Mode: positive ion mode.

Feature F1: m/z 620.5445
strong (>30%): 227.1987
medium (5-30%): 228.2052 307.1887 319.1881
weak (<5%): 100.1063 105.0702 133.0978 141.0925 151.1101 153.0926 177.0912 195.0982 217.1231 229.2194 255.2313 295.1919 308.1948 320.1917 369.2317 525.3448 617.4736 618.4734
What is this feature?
Best ion formula, uncertain: C35H74NO7+. RT = 692 s

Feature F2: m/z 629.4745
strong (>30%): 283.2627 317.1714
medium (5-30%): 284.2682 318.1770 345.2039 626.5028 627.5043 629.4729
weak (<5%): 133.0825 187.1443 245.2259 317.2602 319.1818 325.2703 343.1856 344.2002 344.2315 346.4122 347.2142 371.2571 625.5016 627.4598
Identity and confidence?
Best ion formula, uncertain: C39H65O6+. A better scan would help confirm this. Much of the strong signal is not assigned to this ion. RT = 702 s

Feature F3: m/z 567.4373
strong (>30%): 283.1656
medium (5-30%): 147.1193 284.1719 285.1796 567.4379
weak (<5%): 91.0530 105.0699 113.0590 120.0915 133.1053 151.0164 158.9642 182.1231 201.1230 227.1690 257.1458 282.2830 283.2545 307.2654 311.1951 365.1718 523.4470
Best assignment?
Best ion formula, uncertain: C37H59O4+. A better scan would help confirm this. Much of the strong signal is not assigned to this ion. RT = 705 s

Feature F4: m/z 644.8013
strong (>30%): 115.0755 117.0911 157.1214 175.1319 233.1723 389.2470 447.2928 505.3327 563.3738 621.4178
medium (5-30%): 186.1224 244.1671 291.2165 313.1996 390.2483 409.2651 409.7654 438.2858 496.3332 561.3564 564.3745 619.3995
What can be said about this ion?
Low-mass fragments fit 117.0911 C6H13O2+, 115.0755 C6H11O2+. RT = 705 s

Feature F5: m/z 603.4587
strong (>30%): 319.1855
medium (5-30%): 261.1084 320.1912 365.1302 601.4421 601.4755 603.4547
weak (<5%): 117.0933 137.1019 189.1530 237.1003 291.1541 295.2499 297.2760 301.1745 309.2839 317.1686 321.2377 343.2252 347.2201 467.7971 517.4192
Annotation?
Best ion formula, uncertain: C35H64NaO6+. RT = 693 s.
Annotated peaks: 261.1084 C13H18NaO4+ | 319.1855 C17H28NaO4+ | 603.4547 precursor
Chance of each structure for C35H64O6 [M+Na]+: 0.04 Longifolicin, CCCCCCCCCCCCCCC(O)C1CCC(C(O)CCC(O)CCCCCCCC2=CC(C)OC2=O)O1 | 0.04 Murisolin, CCCCCCCCCCCCC(O)C1CCC(C(O)CCCCCCCCCCC(O)CC2=CC(C)OC2=O)O1 | 0.03 Corossoline, CCCCCCCCCCCCC(O)C1CCC(C(O)CCCCC(O)CCCCCCCC2=CC(C)OC2=O)O1 | 0.89 not listed

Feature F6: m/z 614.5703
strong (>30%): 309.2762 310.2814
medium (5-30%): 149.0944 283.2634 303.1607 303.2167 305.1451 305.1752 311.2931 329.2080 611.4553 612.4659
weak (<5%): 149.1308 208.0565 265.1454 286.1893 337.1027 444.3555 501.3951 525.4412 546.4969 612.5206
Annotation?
Best ion formula, uncertain: C37H76NO5+. A better scan would help confirm this. RT = 708 s

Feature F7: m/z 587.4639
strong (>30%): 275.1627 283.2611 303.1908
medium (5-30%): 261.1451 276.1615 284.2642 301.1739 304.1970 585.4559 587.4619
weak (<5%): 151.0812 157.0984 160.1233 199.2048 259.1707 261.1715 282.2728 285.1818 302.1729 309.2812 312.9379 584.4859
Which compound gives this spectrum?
The ion is C37H63O5+. A better scan would help confirm this. RT = 703 s.
Annotated peaks: 275.1627 C17H23O3+ | 283.2611 C18H35O2+

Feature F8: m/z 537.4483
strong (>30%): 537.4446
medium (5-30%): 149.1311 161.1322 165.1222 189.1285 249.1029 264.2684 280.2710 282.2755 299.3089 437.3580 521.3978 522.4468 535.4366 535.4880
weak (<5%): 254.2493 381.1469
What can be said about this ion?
Best ion formula, uncertain: C31H62NaO5+. This ion alone may not settle the call. RT = 695 s

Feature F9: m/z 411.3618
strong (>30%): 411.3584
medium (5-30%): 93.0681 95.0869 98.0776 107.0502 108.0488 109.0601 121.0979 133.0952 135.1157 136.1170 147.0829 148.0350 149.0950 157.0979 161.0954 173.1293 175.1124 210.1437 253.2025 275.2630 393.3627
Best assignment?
The ion is C29H47O+. A better scan would help confirm this. RT = 703 s

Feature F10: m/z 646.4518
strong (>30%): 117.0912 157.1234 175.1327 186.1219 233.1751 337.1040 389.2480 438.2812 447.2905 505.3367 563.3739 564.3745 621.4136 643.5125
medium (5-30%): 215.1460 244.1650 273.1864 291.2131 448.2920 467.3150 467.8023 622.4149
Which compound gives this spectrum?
Low-mass fragments fit 117.0912 C6H13O2+. RT = 704 s

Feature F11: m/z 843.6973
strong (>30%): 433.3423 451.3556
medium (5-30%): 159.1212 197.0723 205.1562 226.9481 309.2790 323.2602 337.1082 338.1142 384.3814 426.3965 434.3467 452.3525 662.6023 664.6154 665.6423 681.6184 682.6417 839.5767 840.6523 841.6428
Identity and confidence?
Best ion formula, uncertain: C58H92NaO2+. A better scan would help confirm this. RT = 708 s.
Annotated peaks: 205.1562 C12H22NaO+ | 309.2790 C20H37O2+ | 433.3423 C29H46NaO+ | 664.6154 C46H80O2+•

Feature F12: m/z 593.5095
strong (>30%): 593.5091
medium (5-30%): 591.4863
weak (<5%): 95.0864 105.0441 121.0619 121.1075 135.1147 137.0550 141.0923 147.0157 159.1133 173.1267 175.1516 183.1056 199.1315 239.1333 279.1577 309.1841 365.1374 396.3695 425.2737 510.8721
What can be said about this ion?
Best ion formula, uncertain: C35H70NaO5+. This ion alone may not settle the call. RT = 701 s

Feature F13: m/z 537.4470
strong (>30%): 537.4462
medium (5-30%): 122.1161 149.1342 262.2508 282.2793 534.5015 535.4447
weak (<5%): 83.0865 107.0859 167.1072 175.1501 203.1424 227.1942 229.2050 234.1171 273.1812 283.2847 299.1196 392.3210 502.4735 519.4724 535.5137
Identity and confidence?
The ion is C31H62NaO5+. This ion alone may not settle the call. RT = 697 s

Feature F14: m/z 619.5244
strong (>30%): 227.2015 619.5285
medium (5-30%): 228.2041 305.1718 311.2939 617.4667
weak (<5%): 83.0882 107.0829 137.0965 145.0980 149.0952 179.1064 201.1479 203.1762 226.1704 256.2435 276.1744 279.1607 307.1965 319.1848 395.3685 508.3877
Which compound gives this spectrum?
Best ion formula, uncertain: C39H71O5+. A better scan would help confirm this. RT = 708 s

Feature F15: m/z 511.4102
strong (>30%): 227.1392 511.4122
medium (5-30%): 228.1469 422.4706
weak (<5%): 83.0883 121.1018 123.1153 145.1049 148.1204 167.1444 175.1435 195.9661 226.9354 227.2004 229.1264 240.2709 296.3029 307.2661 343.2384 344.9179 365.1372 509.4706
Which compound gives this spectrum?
Ranked ion formulas (unconfirmed): C29H55N2O5+, score 0.10. RT = 705 s

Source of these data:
Organism or sample type: Homo sapiens
Mass spectrometer: maXis
Study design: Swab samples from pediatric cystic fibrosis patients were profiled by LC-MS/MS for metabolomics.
Clinical group: pediatric cystic fibrosis
Method: maXis LC-MS/MS
Project: Pediatric CF samples
Keywords: Cystic fibrosis, pediatric
MassIVE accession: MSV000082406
